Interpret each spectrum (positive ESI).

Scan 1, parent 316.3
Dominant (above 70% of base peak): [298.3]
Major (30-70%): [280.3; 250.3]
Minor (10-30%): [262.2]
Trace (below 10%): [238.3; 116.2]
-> Best ion formula, uncertain: C18H38NO3+. This scan alone may not settle the call. The spectrum may be mixed. Retention time: 33.3 min. Energy setting: 35.

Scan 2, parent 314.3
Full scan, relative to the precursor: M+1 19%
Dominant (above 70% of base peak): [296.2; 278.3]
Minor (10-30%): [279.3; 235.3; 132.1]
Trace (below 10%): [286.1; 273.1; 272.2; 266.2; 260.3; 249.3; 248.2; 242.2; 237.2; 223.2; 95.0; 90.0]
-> Best ion formula, uncertain: C18H36NO3+. This scan alone may not settle the call. Retention time: 33.1 min. Energy setting: 35.

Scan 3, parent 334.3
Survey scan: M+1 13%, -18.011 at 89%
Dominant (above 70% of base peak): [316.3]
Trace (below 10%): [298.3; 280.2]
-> Best ion formula, uncertain: C18H40NO4+. Another ion of the same compound would help confirm this. (p = 0.89). Retention time: 33.6 min. Energy setting: 35.

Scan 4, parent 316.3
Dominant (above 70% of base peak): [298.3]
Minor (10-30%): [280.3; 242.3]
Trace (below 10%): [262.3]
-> Ion formula C18H38NO3+; adduct and structure open. This scan alone may not settle the call. The spectrum may be mixed. Retention time: 33.5 min. Energy setting: 35.

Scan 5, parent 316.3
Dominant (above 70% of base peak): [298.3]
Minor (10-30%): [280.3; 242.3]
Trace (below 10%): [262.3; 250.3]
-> Best ion formula, uncertain: C18H38NO3+. This scan alone may not settle the call. The spectrum may be mixed. Retention time: 33.4 min. Energy setting: 35.

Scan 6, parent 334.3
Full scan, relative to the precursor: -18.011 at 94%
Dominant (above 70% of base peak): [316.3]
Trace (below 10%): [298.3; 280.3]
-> Best ion formula, uncertain: C18H40NO4+. This scan alone may not settle the call. Retention time: 33.5 min. Energy setting: 35.

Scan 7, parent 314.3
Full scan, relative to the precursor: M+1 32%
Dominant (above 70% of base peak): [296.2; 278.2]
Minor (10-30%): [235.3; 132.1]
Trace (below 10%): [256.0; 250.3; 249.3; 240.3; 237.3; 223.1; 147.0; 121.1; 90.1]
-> Best ion formula, uncertain: C18H36NO3+. This scan alone may not settle the call. Retention time: 33.0 min. Energy setting: 35.

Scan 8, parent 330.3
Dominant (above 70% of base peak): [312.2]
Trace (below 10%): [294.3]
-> Best ion formula, uncertain: C18H36NO4+. This scan alone may not settle the call. Retention time: 33.5 min. Energy setting: 35.

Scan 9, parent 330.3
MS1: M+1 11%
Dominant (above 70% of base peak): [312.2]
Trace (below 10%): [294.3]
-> Best ion formula, uncertain: C18H36NO4+. This scan alone may not settle the call. Retention time: 33.6 min. Energy setting: 35.

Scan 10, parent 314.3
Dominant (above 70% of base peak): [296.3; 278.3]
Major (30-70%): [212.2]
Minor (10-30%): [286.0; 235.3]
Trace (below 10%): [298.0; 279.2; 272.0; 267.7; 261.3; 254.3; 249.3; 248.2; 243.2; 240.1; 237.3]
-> Best ion formula, uncertain: C18H36NO3+. (p = 0.81). Retention time: 33.2 min. Energy setting: 35.
Candidates for C18H35NO3 [M+H]+, with the chance of each: Prosopinine, CCC(=O)CCCCCCCCCC1CCC(O)C(CO)N1: 31%; CC1NC(CCCCCCCCCCCC(=O)O)CCC1O: 12%; none of these: 57%

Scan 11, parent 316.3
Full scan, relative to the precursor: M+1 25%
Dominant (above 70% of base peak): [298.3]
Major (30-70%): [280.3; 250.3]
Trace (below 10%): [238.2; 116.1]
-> Best ion formula, uncertain: C18H38NO3+. This scan alone may not settle the call. Retention time: 33.3 min. Energy setting: 35.

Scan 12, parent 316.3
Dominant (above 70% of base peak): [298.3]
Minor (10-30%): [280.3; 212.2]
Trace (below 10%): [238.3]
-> Ion formula C18H38NO3+; adduct and structure open. The spectrum may be mixed. Retention time: 33.5 min. Energy setting: 35.

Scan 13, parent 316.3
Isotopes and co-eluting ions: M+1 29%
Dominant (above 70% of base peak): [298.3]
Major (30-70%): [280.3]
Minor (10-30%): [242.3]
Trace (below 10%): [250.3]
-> Best ion formula, uncertain: C18H38NO3+. This scan alone may not settle the call. Retention time: 33.6 min. Energy setting: 35.

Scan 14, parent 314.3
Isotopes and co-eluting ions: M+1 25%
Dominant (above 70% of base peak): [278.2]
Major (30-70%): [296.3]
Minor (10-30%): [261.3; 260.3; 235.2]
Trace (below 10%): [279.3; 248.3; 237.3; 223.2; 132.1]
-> Best ion formula, uncertain: C18H36NO3+. This scan alone may not settle the call. Retention time: 33.1 min. Energy setting: 35.

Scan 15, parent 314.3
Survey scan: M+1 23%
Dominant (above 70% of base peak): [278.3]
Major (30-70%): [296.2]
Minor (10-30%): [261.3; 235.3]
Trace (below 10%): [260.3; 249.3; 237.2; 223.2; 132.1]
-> Best ion formula, uncertain: C18H36NO3+. This scan alone may not settle the call. Retention time: 33.1 min. Energy setting: 35.

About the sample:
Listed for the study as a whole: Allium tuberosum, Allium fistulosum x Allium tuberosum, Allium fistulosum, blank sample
Mass spectrometer: LTQ-FT (Thermo Fisher Scientific)
Sample: cultivar: Nakamidori; organism: Allium fistulosum x Allium tuberosum; tissue: leaf
Title: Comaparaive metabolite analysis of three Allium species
